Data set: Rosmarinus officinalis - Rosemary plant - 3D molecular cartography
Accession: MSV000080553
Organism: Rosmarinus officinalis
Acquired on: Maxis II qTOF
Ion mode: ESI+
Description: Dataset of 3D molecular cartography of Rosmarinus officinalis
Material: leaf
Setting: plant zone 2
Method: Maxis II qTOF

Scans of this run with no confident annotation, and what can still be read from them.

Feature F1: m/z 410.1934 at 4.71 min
Weak: 205.0614 [C13H10NaO+]	327.7074	333.1314	344.1941	355.8050	371.1962	377.8055 | Strong: 326.1844	370.1762	410.1966 [C22H29NNaO5+ (precursor)]
Annotation: Ion formula probably C22H29NNaO5+. Another ion of the same compound would help confirm this. Confidence 0.84.

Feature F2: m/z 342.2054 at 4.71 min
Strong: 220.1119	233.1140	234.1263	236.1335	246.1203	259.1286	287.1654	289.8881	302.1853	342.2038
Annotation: Ion formula probably C21H28NO3+. This scan alone may not settle the call.

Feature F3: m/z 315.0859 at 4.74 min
Weak: 193.0306	201.0517	257.0457 [C14H9O5+ loss of C3H6O]	271.0610 [C15H11O5+ loss of C2H4O]	285.0414	300.0984 | Strong: 272.0669	300.0608	315.0855 [C17H15O6+ (precursor)]
Annotation: [M+H]+ of C17H14O6; best candidate, uncertain: Pilloin, COc1cc(O)c2c(=O)cc(-c3ccc(OC)c(O)c3)oc2c1. Likely class: Flavonoids. Confidence 0.69.
Candidates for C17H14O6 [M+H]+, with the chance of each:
  0.69 Pilloin, COc1cc(O)c2c(=O)cc(-c3ccc(OC)c(O)c3)oc2c1
  0.08 Velutin, COc1cc(O)c2c(=O)cc(-c3ccc(O)c(OC)c3)oc2c1
  0.23 something else

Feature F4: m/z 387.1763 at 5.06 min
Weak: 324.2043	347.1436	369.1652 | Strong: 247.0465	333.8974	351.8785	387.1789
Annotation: Ion formula probably C20H28NaO6+. This scan alone may not settle the call.

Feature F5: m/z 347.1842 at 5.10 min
Weak: 107.0871	171.0803 [C12H11O+ loss of C8H16O4]	189.0629	246.1194 | Strong: 217.1968	219.1029 [C13H15O3+ loss of C7H12O2]	259.1302 [C16H19O3+ loss of C4H8O2]	301.1772 [C19H25O3+ loss of CH2O2]	319.1866 [C19H27O4+ loss of CO]	347.1877 [C20H27O5+ (precursor)]
Annotation: Ion formula probably C20H27O5+. Confidence 0.82.

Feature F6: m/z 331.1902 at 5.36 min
Strong: 159.0451 [C10H7O2+ loss of C10H20O2]	197.0928	205.0475 [C11H9O4+ loss of C9H18]	215.1087	233.1208	257.1883 [C18H25O+ loss of C2H2O3]	285.1843 [C19H25O2+ loss of CH2O2]	302.1895	313.1866	331.1924 [C20H27O4+ (precursor)]
Annotation: Likely formula C20H26O4 ([M+H]+, ion C20H27O4+). Confidence 0.89.
Candidates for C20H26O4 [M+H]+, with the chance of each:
  0.36 Carnosol, CC(C)c1cc2c(c(O)c1O)C13CCCC(C)(C)C1CC2OC3=O
  0.64 something else

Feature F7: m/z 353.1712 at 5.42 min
Weak: 232.2639	310.8504	351.0961 | Strong: 307.1667 [C19H24NaO2+ loss of CH2O2]	353.1716 [C20H26NaO4+ (precursor)]
Annotation: Ion formula probably C20H26NaO4+. This scan alone may not settle the call. Confidence 0.69.

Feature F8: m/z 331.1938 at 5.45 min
Weak: 191.1060 [C12H15O2+ loss of C8H12O2]	197.0966 [C14H13O+ loss of C6H14O3]	225.1277 [C16H17O+ loss of C4H10O3]	229.1217 [C15H17O2+ loss of C5H10O2] | Strong: 215.1059 [C14H15O2+ loss of C6H12O2]	243.1387 [C16H19O2+ loss of C4H8O2]	267.1748 [C19H23O+ loss of CH2O2 + H2O]	285.1857 [C19H25O2+ loss of CH2O2]	303.1958 [C19H27O3+ loss of CO]	331.1915 [C20H27O4+ (precursor)]
Annotation: [M+H]+ of C20H26O4; a weak lead is Carnosol, CC(C)c1cc2c(c(O)c1O)C13CCCC(C)(C)C1CC2OC3=O or something close to it. Likely class: Prenol lipids. Confidence 0.59.
Candidates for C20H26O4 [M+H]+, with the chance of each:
  0.27 Carnosol, CC(C)c1cc2c(c(O)c1O)C13CCCC(C)(C)C1CC2OC3=O
  0.06 CC(C)c1cc(O)c2c(c1O)C1CC3C(C)(C)CCCC23C(=O)O1
  0.05 CC(C)c1cc2c(c(O)c1O)C1C3CCC(C)(C)C1CC2OC3=O
  0.04 CC(C)c1cc2c(c(O)c1O)C1(C(=O)O)CCCC3(C)CC31CC2
  0.58 something else

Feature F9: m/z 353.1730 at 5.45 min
Weak: 202.8698	294.0256	300.2176	309.9572	312.9499	319.3761	328.3845	335.1485 | Strong: 307.1663 [C19H24NaO2+ loss of CH2O2]	353.1717 [C20H26NaO4+ (precursor)]
Annotation: Ion formula probably C20H26NaO4+. This scan alone may not settle the call. Confidence 0.69.

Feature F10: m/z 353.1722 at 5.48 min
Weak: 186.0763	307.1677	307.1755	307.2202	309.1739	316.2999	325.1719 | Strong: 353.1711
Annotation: Ion formula probably C20H26NaO4+. This scan alone may not settle the call.

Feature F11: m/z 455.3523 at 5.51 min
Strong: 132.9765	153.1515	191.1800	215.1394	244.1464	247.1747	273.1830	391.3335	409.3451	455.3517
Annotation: The ion is C30H47O3+.

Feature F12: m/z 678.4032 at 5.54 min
Weak: 191.1066 [C12H15O2+]	313.1801 [C20H25O3+] | Strong: 215.1076 [C14H15O2+]	243.1353 [C16H19O2+]	267.1736 [C19H23O+]	285.1853 [C19H25O2+]	303.1947 [C19H27O3+]	331.1924	332.1964	348.2185 [C20H30NO4+]
Annotation: [2M+NH4]+ of C20H26O4; a weak lead is Carnosol, CC(C)c1cc2c(c(O)c1O)C13CCCC(C)(C)C1CC2OC3=O or something close to it. Another ion of the same compound would help confirm this. Confidence 0.51.

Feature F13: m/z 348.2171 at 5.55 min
Weak: 197.0972	229.1216 [C15H17O2+ loss of C5H13NO2] | Strong: 203.1069 [C13H15O2+ loss of C7H15NO2]	215.1088	225.1264	243.1359 [C16H19O2+ loss of C4H11NO2]	267.1735 [C19H23O+ loss of CH7NO3]	285.1844 [C19H25O2+ loss of CH5NO2]	303.1977	331.1902 [C20H27O4+ loss of NH3]
Annotation: Likely Carnosol, CC(C)c1cc2c(c(O)c1O)C13CCCC(C)(C)C1CC2OC3=O or a close isomer (C20H26O4, [M+NH4]+). Confidence 0.80.
Candidates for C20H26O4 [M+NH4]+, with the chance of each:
  0.49 Carnosol, CC(C)c1cc2c(c(O)c1O)C13CCCC(C)(C)C1CC2OC3=O
  0.12 CC(C)c1cc(O)c2c(c1O)C1CC3C(C)(C)CCCC23C(=O)O1
  0.05 CC(C)c1c(O)cc2c(c1O)C1CC3C(C)(C)CCCC23C(=O)O1
  0.34 something else

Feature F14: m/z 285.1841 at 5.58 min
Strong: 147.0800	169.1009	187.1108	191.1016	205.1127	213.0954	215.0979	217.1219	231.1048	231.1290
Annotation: The ion is C19H25O2+. This scan alone may not settle the call.

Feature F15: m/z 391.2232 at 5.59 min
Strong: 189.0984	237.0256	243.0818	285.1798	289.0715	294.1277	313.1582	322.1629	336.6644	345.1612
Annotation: Ion formula probably C21H36KO4+. Another ion of the same compound would help confirm this. Much of the strong signal is not assigned to this ion.

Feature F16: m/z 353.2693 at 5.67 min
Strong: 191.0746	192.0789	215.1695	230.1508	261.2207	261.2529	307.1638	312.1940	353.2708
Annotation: The ion is C21H37O4+. This scan alone may not settle the call.

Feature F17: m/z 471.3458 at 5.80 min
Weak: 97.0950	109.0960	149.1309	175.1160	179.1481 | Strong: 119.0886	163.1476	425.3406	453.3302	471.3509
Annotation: Mass differences fit CH2O2 to 425.3406.

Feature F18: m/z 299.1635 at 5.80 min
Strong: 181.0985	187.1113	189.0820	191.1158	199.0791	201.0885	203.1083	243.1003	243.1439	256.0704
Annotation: Ion formula probably C19H23O3+.

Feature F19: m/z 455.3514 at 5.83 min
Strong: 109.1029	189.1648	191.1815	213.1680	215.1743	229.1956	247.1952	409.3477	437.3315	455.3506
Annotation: The ion is C30H47O3+. Much of the strong signal is not assigned to this ion.

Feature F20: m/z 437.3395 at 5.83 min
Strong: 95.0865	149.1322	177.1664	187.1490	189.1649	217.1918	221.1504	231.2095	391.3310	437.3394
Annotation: Ion formula probably C30H45O2+.

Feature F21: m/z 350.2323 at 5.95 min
Weak: 165.0896 [C10H13O2+ loss of C10H19NO2]	175.0798	214.1351	217.1296	227.1442 | Strong: 191.1061 [C12H15O2+ loss of C8H17NO2]	205.1208 [C13H17O2+ loss of C7H15NO2]	245.1541 [C16H21O2+ loss of C4H11NO2]	287.2008 [C19H27O2+ from *C12CCCC(C)(C)C1CCc1cc(C(C)C)c(O)c(O)c12]	333.2040 [C20H29O4+ loss of NH3]
Annotation: Likely Carnosic acid, CC(C)c1cc2c(c(O)c1O)C1(C(=O)O)CCCC(C)(C)C1CC2 (C20H28O4, [M+NH4]+). Likely class: Prenol lipids. Confidence 0.71.
Candidates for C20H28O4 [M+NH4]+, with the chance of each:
  0.71 Carnosic acid, CC(C)c1cc2c(c(O)c1O)C1(C(=O)O)CCCC(C)(C)C1CC2
  0.07 CC(C)c1cc(O)c2c(c1O)CCC1C(C)(C)CCCC21C(=O)O
  0.05 CC(C)c1cc2c(c(O)c1O)C1(OC=O)CCCC(C)(C)C1CC2
  0.17 something else

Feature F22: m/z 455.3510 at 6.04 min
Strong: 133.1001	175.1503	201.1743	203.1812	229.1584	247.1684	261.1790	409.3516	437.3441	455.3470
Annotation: Likely formula C30H46O3 ([M+H]+, ion C30H47O3+).

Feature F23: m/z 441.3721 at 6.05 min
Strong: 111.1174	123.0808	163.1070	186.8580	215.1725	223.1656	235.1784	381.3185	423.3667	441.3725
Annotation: Ion formula probably C30H49O2+. This scan alone may not settle the call.

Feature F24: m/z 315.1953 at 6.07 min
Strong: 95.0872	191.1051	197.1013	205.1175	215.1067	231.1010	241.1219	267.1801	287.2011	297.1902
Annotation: Mass differences fit CO to 287.2011.

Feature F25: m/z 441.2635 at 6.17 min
Strong: 95.0849 [C7H11+]	173.0960 [C12H13O+]	185.0948 [C13H13O+]	199.1128 [C14H15O+]	201.1262 [C14H17O+]	213.1250 [C15H17O+]	239.1478	281.1898 [C20H25O+ loss of C7H12O4]	381.2414 [C25H33O3+ loss of C2H4O2]	441.2613 [C27H37O5+ (precursor)]
Annotation: Ion formula probably C27H37O5+. Confidence 0.76.

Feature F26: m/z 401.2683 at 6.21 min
Strong: 107.0481 [C7H7O+]	131.0827	143.0823	157.1030	175.1030	185.1311 [C14H17+]	195.1146 [C15H15+]	283.2057 [C20H27O+ loss of C5H10O3]	299.2024 [C20H27O2+ loss of C5H10O2]	383.2605 [C25H35O3+ loss of H2O]
Annotation: Ion formula probably C25H37O4+. Confidence 0.84.

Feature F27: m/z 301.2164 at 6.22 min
Weak: 163.0749 [C10H11O2+ loss of C10H18]	177.0903 [C11H13O2+ loss of C9H16]	259.1689 [C17H23O2+ loss of C3H6] | Strong: 97.1013 [C7H13+]	191.1061 [C12H15O2+ loss of C8H14]	205.1222 [C13H17O2+ loss of C7H12]	217.1234 [C14H17O2+ loss of C6H12]	219.1364 [C14H19O2+ loss of C6H10]	231.1364 [C15H19O2+ loss of C5H10]	301.2159 [C20H29O2+ (precursor)]
Annotation: The ion is C20H29O2+. Likely class: Prenol lipids. This scan alone may not settle the call. Confidence 0.97.
Candidates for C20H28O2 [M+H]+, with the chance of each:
  0.07 Sugiol, CC(C)c1cc2c(cc1O)C1(C)CCCC(C)(C)C1CC2=O
  0.04 CC(C)C1=CC2=C(C(=O)C1=O)C1(C)CCCC(C)(C)C1CC2
  0.89 something else

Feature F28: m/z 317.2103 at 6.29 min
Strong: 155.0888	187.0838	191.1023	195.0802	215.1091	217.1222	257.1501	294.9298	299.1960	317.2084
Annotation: The ion is C20H29O3+. This scan alone may not settle the call. Much of the strong signal is not assigned to this ion.

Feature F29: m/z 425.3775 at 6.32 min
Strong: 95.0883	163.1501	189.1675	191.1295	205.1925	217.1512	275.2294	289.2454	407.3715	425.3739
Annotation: The ion is C30H49O+. This scan alone may not settle the call. Much of the strong signal is not assigned to this ion.

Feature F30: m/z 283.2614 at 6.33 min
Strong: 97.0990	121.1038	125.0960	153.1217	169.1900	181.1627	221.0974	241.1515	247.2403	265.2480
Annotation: Ion formula probably C18H35O2+. Much of the strong signal is not assigned to this ion.

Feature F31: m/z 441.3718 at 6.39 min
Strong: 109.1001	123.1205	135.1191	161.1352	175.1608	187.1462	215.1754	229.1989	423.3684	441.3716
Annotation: The ion is C30H49O2+. Much of the strong signal is not assigned to this ion.

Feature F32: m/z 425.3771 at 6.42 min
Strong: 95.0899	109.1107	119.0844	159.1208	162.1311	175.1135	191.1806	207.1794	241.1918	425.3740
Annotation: The ion is C30H49O+. This scan alone may not settle the call. Much of the strong signal is not assigned to this ion.

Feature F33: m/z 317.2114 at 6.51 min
Weak: 205.1213 [C13H17O2+ loss of C7H12O] | Strong: 95.0868	191.1050 [C12H15O2+ loss of C8H14O]	201.0929	217.1220 [C14H17O2+ loss of C6H12O]	243.1394 [C16H19O2+ loss of C4H10O]	257.1524 [C17H21O2+ loss of C3H8O]	275.1630 [C17H23O3+ loss of C3H6]	299.2007 [C20H27O2+ loss of H2O]	317.2109 [C20H29O3+ (precursor)]
Annotation: Likely formula C20H28O3 ([M+H]+, ion C20H29O3+). Confidence 0.82.
Candidates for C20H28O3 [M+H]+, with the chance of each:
  0.08 11-Hydroxysugiol, CC(C)c1cc2c(c(O)c1O)C1(C)CCCC(C)(C)C1CC2=O
  0.04 CC(C)c1cc2c(c(O)c1O)CCC1C(C)(C)CC(=O)CC21C
  0.88 something else

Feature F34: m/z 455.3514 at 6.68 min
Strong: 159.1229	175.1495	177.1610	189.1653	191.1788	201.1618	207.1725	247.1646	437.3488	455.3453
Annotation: The ion is C30H47O3+.
